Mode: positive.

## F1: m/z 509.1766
BIG PEAKS [over 25%]: 311.102 [C17H15N2O4+] / 329.113 [C17H17N2O5+] / 347.123 [C17H19N2O6+] | MID-SIZE PEAKS [5 to 25%]: 213.066 [C12H9N2O2+] / 227.082 [C13H11N2O2+] / 241.096 [C14H13N2O2+] / 255.076 [C14H11N2O3+] / 255.113 [C15H15N2O2+] / 265.097 [C16H13N2O2+] / 269.091 [C15H13N2O3+] / 273.087 [C14H13N2O4+] / 283.107 [C16H15N2O3+] / 293.091 / 301.118 [C16H17N2O4+] | SMALL PEAKS [up to 5%]: 55.019 / 178.050 / 187.051 / 199.086 [C12H11N2O+] / 201.066 [C11H9N2O2+] / 211.087 / 213.102 [C13H13N2O+] / 227.116 / 229.097 [C13H13N2O2+] / 231.076 [C12H11N2O3+] / 237.102 / 238.087 / 239.081 / 257.092 / 267.076 / 287.102 / 319.129
-> Ion C23H29N2O11+, likely [M+H]+ of C23H28N2O11; structure open. (p = 0.75). CE 27.5.

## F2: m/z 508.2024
BIG PEAKS [over 25%]: 147.044 [C9H7O2+] / 163.039 [C9H7O3+] / 325.091 | MID-SIZE PEAKS [5 to 25%]: 69.034 [C4H5O+] / 81.034 [C5H5O+] / 85.029 [C4H5O2+] / 97.029 [C5H5O2+] / 99.044 [C5H7O2+] / 111.044 [C6H7O2+] / 123.044 [C7H7O2+] / 127.039 [C6H7O3+] / 135.044 [C8H7O2+] / 139.039 [C7H7O3+] / 145.028 [C9H5O2+] / 283.081 [C13H15O7+] | SMALL PEAKS [up to 5%]: 57.034 [C3H5O+] / 71.050 / 83.050 / 107.049 / 117.033 [C8H5O+] / 119.049 [C8H7O+] / 153.055 / 181.049 / 187.060 / 309.097 / 423.128
-> [M+NH4]+ of C21H30O13; a weak lead is CC(O)C(O)C(O)C(O)COC1OC(COC(=O)C=Cc2ccc(O)c(O)c2)C(O)C(O)C1O or something close to it. (p = 0.51). CE 27.5.
Structure candidates for C21H30O13 [M+NH4]+, most likely first: 21% CC(O)C(O)C(O)C(O)COC1OC(COC(=O)C=Cc2ccc(O)c(O)c2)C(O)C(O)C1O; 79% other

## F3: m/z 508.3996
BIG PEAKS [over 25%]: 81.070 [C6H9+] / 95.086 [C7H11+] / 107.086 [C8H11+] / 109.102 [C8H13+] / 119.086 [C9H11+] / 121.101 [C9H13+] / 135.117 [C10H15+] / 191.180 [C14H23+] / 409.345 / 427.356 / 445.367 [C29H49O3+ (CH5NO2 lost)] | MID-SIZE PEAKS [5 to 25%]: 57.070 [C4H9+] / 67.055 [C5H7+] / 69.071 [C5H9+] / 83.086 [C6H11+] / 91.054 [C7H7+] / 93.070 [C7H9+] / 96.907 / 97.102 [C7H13+] / 123.117 [C9H15+] / 133.101 [C10H13+] / 137.132 [C10H17+] / 149.133 [C11H17+] / 163.111 [C11H15O+] / 163.148 [C12H19+] / 177.164 [C13H21+] / 239.180 [C18H23+] / 251.200 / 253.195 [C19H25+] / 275.201 [C18H27O2+] / 455.348 / 473.361 [C30H49O4+ (H2O + NH3 lost)]
-> Ion C30H54NO5+, likely [M+NH4]+ of C30H50O5; structure open. (p = 0.91). CE 27.5.

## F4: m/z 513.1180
BIG PEAKS [over 25%]: 147.044 [C9H7O2+] / 237.053 / 255.065 [C15H11O4+] / 279.065 [C17H11O4+] / 283.059 [C16H11O5+] / 351.050 [C19H11O7+] / 393.059 [C21H13O8+] / 513.116 [precursor] | MID-SIZE PEAKS [5 to 25%]: 68.998 [C3HO2+] / 91.054 [C7H7+] / 119.049 [C8H7O+] / 209.060 [C14H9O2+] / 215.034 [C12H7O4+] / 221.059 [C15H9O2+] / 231.028 [C12H7O5+] / 249.055 [C16H9O3+] / 251.070 [C16H11O3+] / 263.070 [C17H11O3+] / 265.049 [C16H9O4+] / 295.059 / 297.074 / 305.043 / 307.059 [C18H11O5+] / 323.054 [C18H11O6+] / 325.069 / 333.038 / 369.059 / 375.050 [C21H11O7+] / 411.070 [C21H15O9+] | SMALL PEAKS [up to 5%]: 181.064 / 205.065 [C15H9O+] / 227.070 [C14H11O3+] / 253.050 [C15H9O4+] / 281.044 [C16H9O5+] / 281.081 [C17H13O4+] / 289.050
-> Ion C29H21O9+, likely [M+H]+ of C29H20O9; structure open. (p = 0.85). CE 27.5.

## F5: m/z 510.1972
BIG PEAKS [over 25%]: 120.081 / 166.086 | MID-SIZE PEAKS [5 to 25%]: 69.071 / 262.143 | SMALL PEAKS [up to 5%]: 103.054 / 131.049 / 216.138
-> Formula candidates: C24H32NO11+ (90% of fragment height). The first would be C24H28O11 as [M+NH4]+. If C24H32NO11+: peaks explained: 262.143 C15H20NO3+, 216.138 C14H18NO+, 166.086 C9H12NO2+, 69.071 C5H9+. CE 27.5.

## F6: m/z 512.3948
BIG PEAKS [over 25%]: 67.055 [C5H7+] / 95.086 [C7H11+] / 337.273 / 477.356 [C29H49O5+ (H2O + NH3 lost)] | MID-SIZE PEAKS [5 to 25%]: 55.055 [C4H7+] / 57.034 [C3H5O+] / 57.071 [C4H9+] / 69.071 [C5H9+] / 79.055 [C6H7+] / 81.070 [C6H9+] / 89.060 / 92.087 / 93.070 [C7H9+] / 109.102 [C8H13+] / 159.102 [C8H15O3+] / 215.127 [C11H19O4+] / 256.263 [C16H34NO+] / 283.263 [C18H35O2+] / 327.201 | SMALL PEAKS [up to 5%]: 71.086 [C5H11+] / 83.086 [C6H11+] / 88.076 / 91.055 [C7H7+] / 97.065 / 105.070 [C8H9+] / 107.086 / 121.101 / 123.080 / 133.086 / 133.101 / 141.091
-> Tentative composition C29H54NO6+. CE 27.5.

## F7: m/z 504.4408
BIG PEAKS [over 25%]: 95.086 [C7H11+] / 191.179 [C14H23+] / 423.360 / 441.372 [C30H49O2+ (C2H9NO lost)] / 459.381 / 504.440 [precursor] | MID-SIZE PEAKS [5 to 25%]: 55.976 / 67.055 [C5H7+] / 72.075 / 81.070 [C6H9+] / 93.070 [C7H9+] / 97.065 [C6H9O+] / 107.086 [C8H11+] / 115.075 [C6H11O2+] / 121.101 [C9H13+] / 123.080 [C8H11O+] / 123.117 [C9H15+] / 125.096 [C8H13O+] / 147.116 [C11H15+] / 173.134 / 430.949
-> Tentative composition C32H58NO3+. (p = 0.60). CE 27.5.

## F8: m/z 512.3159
BIG PEAKS [over 25%]: 105.070 [C8H9+] | MID-SIZE PEAKS [5 to 25%]: 89.060 / 183.101 [C10H15O3+] | SMALL PEAKS [up to 5%]: 57.071 / 79.055 [C6H7+] / 103.054 / 121.065 / 133.086 / 209.132 / 256.263 / 283.262 / 287.163 / 327.201
-> Tentative composition C34H42NO3+. (p = 0.68). CE 27.5.

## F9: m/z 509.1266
BIG PEAKS [over 25%]: 261.073 [C12H14NaO5+] / 509.126 [precursor] | MID-SIZE PEAKS [5 to 25%]: 113.057 [C4H10NaO2+] / 465.136 [C20H26NaO11+ (CO2 lost)] | SMALL PEAKS [up to 5%]: 152.070 / 171.005 / 189.016 / 271.042
-> Tentative composition C21H26NaO13+. (p = 0.88). CE 27.5.

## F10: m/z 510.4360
BIG PEAKS [over 25%]: 57.071 [C4H9+] / 71.086 [C5H11+] / 89.060 / 133.086 / 493.410 [C27H57O7+ (NH3 lost)] | MID-SIZE PEAKS [5 to 25%]: 85.102 [C6H13+] / 177.112 / 262.158 / 283.174 [C12H27O7+] | SMALL PEAKS [up to 5%]: 50.010 / 55.055 [C4H7+] / 64.934 / 71.918 / 107.070 [C4H11O3+] / 150.940 / 441.351
-> [M+NH4]+ of C27H56O7; a weak lead is CCCCCCCCCCCCCCCOCCOCCOCCOCCOCCOCCO or something close to it. Class: Organooxygen compounds. (p = 0.57). CE 27.5.
Structure candidates for C27H56O7 [M+NH4]+, most likely first: 57% CCCCCCCCCCCCCCCOCCOCCOCCOCCOCCOCCO; 43% other

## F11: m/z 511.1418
BIG PEAKS [over 25%]: 511.141 [precursor] | MID-SIZE PEAKS [5 to 25%]: 435.089 [C18H20NaO11+ (C3H8O2 lost)] / 479.115 / 493.129 | SMALL PEAKS [up to 5%]: 55.019 / 69.034 [C4H5O+] / 81.034 [C5H5O+] / 81.070 / 83.050 / 85.029 [C4H5O2+] / 87.008 [C3H3O3+] / 92.093 / 93.070 [C7H9+] / 95.049 / 95.086 [C7H11+] / 97.029 [C5H5O2+] / 105.070 [C8H9+] / 107.086 [C8H11+] / 109.029 / 109.102 [C8H13+] / 119.086 [C9H11+] / 121.101 [C9H13+] / 123.080 / 127.039 [C6H7O3+] / 131.086 [C10H11+] / 133.101 [C10H13+] / 137.023 [C7H5O3+] / 144.094 / 147.117 / 159.117 [C12H15+] / 160.120 / 163.039 [C9H7O3+] / 173.133 / 207.137 / 347.074 / 450.110
-> Tentative composition C21H28NaO13+. (p = 0.59). CE 27.5.

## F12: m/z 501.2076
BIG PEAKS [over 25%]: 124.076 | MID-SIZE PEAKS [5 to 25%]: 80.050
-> Formula candidates: C22H33N2O11+ (100% of fragment height). If C22H33N2O11+: fragments: 124.076 C7H10NO+, 80.050 C5H6N+. CE 27.5.

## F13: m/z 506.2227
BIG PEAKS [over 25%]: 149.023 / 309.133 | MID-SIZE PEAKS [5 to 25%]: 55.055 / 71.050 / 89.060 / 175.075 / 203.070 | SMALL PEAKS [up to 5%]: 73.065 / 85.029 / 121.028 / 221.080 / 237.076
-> Formula candidates: C22H36NO12+ (79% of fragment height). The first would be C22H32O12 as [M+NH4]+. If C22H36NO12+: assigned ions: 309.133 C16H21O6+, 203.070 C12H11O3+, 175.075 C11H11O2+, 149.023 C8H5O3+, 89.060 C4H9O2+, 73.065 C4H9O+, 71.050 C4H7O+, 55.055 C4H7+. CE 27.5.

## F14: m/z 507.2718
BIG PEAKS [over 25%]: 67.055 [C5H7+] / 79.055 [C6H7+] / 81.070 [C6H9+] / 93.070 [C7H9+] / 95.086 [C7H11+] / 98.985 [H4O4P+] / 107.086 [C8H11+] / 335.257 [C21H35O3+] | MID-SIZE PEAKS [5 to 25%]: 55.055 [C4H7+] / 57.034 [C3H5O+] / 69.071 [C5H9+] / 91.055 [C7H7+] / 105.070 [C8H9+] / 109.102 [C8H13+] / 119.086 [C9H11+] / 121.101 [C9H13+] / 131.085 [C10H11+] / 133.101 [C10H13+] / 135.117 [C10H15+] / 147.117 [C11H15+] / 155.010 [C3H8O5P+] / 159.117 [C12H15+] / 173.021 [C3H10O6P+] / 261.219 / 471.248 | SMALL PEAKS [up to 5%]: 53.003 / 83.086 [C6H11+] / 92.095 / 95.050 / 117.070 [C9H9+] / 123.117 / 136.999 / 145.101 [C11H13+] / 149.132 [C11H17+] / 171.989 / 243.210
-> Likely the lipid LPG 18:3 (C24H43O9P, [M+H]+). (p = 0.89). CE 27.5.

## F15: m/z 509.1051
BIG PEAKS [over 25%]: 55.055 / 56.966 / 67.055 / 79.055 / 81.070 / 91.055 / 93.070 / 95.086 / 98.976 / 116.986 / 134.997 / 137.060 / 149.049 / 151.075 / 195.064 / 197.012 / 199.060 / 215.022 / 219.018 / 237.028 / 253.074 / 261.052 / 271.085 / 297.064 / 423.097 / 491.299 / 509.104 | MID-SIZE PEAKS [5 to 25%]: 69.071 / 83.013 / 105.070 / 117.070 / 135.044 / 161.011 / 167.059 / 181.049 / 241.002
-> Fragments with one fitting formula: 117.070 C9H9+, 105.070 C8H9+, 95.086 C7H11+, 93.070 C7H9+, 91.055 C7H7+, 83.013 C4H3O2+, 81.070 C6H9+, 79.055 C6H7+. Possible markers: 91.055 (benzyl or tropylium). CE 27.5.

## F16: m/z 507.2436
BIG PEAKS [over 25%]: 67.055 [C5H7+] / 69.071 [C5H9+] / 79.055 [C6H7+] / 81.070 [C6H9+] / 85.029 [C4H5O2+] / 93.070 [C7H9+] / 95.086 [C7H11+] / 107.086 [C8H11+] / 109.102 [C8H13+] / 121.101 [C9H13+] / 127.075 [C7H11O2+] / 163.148 [C12H19+] / 223.169 [C14H23O2+] / 327.252 [C19H35O4+] | MID-SIZE PEAKS [5 to 25%]: 55.055 [C4H7+] / 57.034 [C3H5O+] / 69.034 [C4H5O+] / 81.034 [C5H5O+] / 83.086 [C6H11+] / 85.065 [C5H9O+] / 87.008 [C3H3O3+] / 91.055 [C7H7+] / 97.029 [C5H5O2+] / 105.070 [C8H9+] / 109.065 [C7H9O+] / 119.085 [C9H11+] / 123.117 [C9H15+] / 127.039 [C6H7O3+] / 131.085 [C10H11+] / 133.101 [C10H13+] / 135.080 [C9H11O+] / 135.117 [C10H15+] / 175.148 [C13H19+] / 187.148 [C14H19+] / 205.159 [C14H21O+] / 241.179
-> Tentative composition C23H39O12+. (p = 0.60). CE 27.5.

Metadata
Study organism: Alsophila spinulosa
MS platform: Q Exactive
Project: Reference metabolome of Alsophila spinulosa, several tissues, redundant spectra removed
